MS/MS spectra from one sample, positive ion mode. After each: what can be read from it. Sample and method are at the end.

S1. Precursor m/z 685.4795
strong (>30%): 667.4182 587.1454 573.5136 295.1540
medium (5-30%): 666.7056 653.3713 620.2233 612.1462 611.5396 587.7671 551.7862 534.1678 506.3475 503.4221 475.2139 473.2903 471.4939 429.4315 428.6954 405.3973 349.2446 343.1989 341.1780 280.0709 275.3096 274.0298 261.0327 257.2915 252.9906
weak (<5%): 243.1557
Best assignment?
Best ion formula, uncertain: C38H70O8P+. A better scan would help confirm this. Much of the strong signal is not assigned to this ion. Elutes at 39.5 min. Energy setting: 35.

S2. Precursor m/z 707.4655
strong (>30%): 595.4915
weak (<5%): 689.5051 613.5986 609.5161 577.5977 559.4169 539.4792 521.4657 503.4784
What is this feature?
Best ion formula, uncertain: C38H69NaO8P+. Another ion of the same compound would help confirm this. Elutes at 39.5 min. Energy setting: 35.

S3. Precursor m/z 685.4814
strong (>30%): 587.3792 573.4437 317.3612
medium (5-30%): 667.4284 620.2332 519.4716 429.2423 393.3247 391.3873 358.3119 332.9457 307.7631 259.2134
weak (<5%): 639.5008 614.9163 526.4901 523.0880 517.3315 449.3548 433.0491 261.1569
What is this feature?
Best ion formula, uncertain: C38H70O8P+. A better scan would help confirm this. Much of the strong signal is not assigned to this ion. Elutes at 39.5 min. Energy setting: 35.

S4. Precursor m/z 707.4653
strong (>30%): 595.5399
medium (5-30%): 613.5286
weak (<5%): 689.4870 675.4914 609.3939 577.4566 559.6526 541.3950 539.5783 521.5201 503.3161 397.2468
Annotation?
Best ion formula, uncertain: C38H69NaO8P+. Another ion of the same compound would help confirm this. Much of the strong signal is not assigned to this ion. Elutes at 39.5 min. Energy setting: 35.

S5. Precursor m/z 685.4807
strong (>30%): 587.3442 573.4496 [C36H61O5+]
medium (5-30%): 605.8350 575.1958 569.1297 565.1453 545.3572 [C29H54O7P+] 516.8421 513.5195 429.1328 405.2892 392.9058 317.2282 [C24H29+]
weak (<5%): 668.3001 667.0358 653.4736 641.5035 600.3497 593.5615 555.2235 535.5435 524.0265 446.4754 430.1770 418.7329 253.2548 [C17H33O+] 209.1072
Identity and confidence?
A weak lead: PA 35:3, C38H69O8P, [M+H]+. A better scan would help confirm this. (p = 0.69). Elutes at 39.6 min. Energy setting: 35.

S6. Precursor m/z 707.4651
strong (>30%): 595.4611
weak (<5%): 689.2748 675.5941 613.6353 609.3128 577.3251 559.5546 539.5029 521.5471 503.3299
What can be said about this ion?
A weak lead: PA 35:3, C38H69O8P, [M+Na]+. Another ion of the same compound would help confirm this. (p = 0.62). Elutes at 39.6 min. Energy setting: 35.

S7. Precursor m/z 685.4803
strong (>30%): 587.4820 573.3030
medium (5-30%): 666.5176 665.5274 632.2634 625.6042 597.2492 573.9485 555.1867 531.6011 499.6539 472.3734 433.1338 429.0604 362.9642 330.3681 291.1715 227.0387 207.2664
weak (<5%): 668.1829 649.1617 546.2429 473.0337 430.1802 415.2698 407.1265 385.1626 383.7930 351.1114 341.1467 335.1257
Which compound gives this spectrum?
Best ion formula, uncertain: C38H70O8P+. A better scan would help confirm this. Much of the strong signal is not assigned to this ion. Elutes at 39.6 min. Energy setting: 35.

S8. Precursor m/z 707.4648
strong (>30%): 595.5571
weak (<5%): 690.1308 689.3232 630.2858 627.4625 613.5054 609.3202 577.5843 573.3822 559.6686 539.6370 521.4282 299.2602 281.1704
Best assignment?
Best ion formula, uncertain: C38H69NaO8P+. Another ion of the same compound would help confirm this. Much of the strong signal is not assigned to this ion. Elutes at 39.6 min. Energy setting: 35.

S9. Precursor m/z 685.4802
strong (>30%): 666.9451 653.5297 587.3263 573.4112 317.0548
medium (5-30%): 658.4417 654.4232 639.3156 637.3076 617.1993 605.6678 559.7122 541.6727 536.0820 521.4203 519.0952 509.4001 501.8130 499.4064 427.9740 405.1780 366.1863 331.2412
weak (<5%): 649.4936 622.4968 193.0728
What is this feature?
Best ion formula, uncertain: C38H70O8P+. A better scan would help confirm this. Much of the strong signal is not assigned to this ion. Elutes at 39.6 min. Energy setting: 35.

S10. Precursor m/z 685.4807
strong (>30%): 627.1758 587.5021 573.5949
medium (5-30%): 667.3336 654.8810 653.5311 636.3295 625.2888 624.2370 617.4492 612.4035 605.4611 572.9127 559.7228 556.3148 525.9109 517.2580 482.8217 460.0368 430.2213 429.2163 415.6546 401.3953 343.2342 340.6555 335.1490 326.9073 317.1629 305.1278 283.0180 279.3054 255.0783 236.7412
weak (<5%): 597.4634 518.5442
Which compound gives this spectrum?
A weak lead: PA 35:3, C38H69O8P, [M+H]+. Much of the strong signal is not assigned to this ion. Elutes at 39.8 min. Energy setting: 35.

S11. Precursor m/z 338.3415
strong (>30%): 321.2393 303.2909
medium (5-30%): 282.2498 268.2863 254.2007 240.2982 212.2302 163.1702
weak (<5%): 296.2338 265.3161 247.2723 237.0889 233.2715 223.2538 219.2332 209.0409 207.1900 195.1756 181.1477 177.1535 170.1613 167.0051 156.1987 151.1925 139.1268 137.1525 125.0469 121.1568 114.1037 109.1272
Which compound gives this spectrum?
Best ion formula, uncertain: C22H44NO+. A better scan would help confirm this. Much of the strong signal is not assigned to this ion. Elutes at 39.9 min. Energy setting: 35.

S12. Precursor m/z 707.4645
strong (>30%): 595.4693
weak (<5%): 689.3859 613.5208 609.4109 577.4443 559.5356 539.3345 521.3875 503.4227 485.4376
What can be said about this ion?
Best ion formula, uncertain: C40H68O8P+. (p = 0.57). Elutes at 40.1 min. Energy setting: 35.
Candidates for C40H67O8P [M+H]+, with the chance of each: CCC=CCC=CCC=CCC=CCC=CCCCCCC(=O)OC(COC(=O)CCCCCCCC=CCCCC)COP(=O)(O)OC 16% | CCC=CCC=CCC=CCCCCCCCC(=O)OCC(COP(=O)(O)OC)OC(=O)CCCCCCCC=CCC=CCC=CCC 6% | CCC=CCC=CCC=CCCCCCCCCCC(=O)OC(COC(=O)CCCCCC=CCC=CCC=CCC)COP(=O)(O)OC 6% | CCC=CCC=CCC=CCC=CCCCCC(=O)OC(COC(=O)CCCCCCCC=CCC=CCCCCC)COP(=O)(O)OC 5% | CCC=CCC=CCC=CCC=CCCC(=O)OC(COC(=O)CCCCCCCCCC=CCC=CCCCCC)COP(=O)(O)OC 4% | none of these 63%

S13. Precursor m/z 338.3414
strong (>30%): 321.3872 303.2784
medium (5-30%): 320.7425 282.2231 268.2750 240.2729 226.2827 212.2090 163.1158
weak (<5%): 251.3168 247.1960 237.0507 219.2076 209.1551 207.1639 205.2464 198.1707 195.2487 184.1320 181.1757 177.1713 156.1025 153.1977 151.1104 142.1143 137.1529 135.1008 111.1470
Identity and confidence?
Ion formula C22H44NO+; adduct and structure open. A better scan would help confirm this. Much of the strong signal is not assigned to this ion. Elutes at 40.4 min. Energy setting: 35.

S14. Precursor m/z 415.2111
strong (>30%): 295.1181 [C15H19O6+] 119.0476 [C8H7O+]
medium (5-30%): 397.0641 279.1152 277.0159 247.0468 133.1478 127.1435
weak (<5%): 406.9368 259.1004 217.2247 151.1708 145.0969 117.1596
Annotation?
Best ion formula, uncertain: C24H31O6+. Another ion of the same compound would help confirm this. (p = 0.80). Elutes at 40.4 min. Energy setting: 35.

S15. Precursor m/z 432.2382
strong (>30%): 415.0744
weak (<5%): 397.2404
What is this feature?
Best ion formula, uncertain: C24H34NO6+. A better scan would help confirm this. Much of the strong signal is not assigned to this ion. Elutes at 40.4 min. Energy setting: 35.

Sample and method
Source given for the study: Brassica oleracea var. capitata
MS platform: LTQ-FT (Thermo Fisher Scientific)
Sample metadata: organism: Brassica oleracea var. capitata; cultivar: Kinkei201gou; tissue: leaf
Title: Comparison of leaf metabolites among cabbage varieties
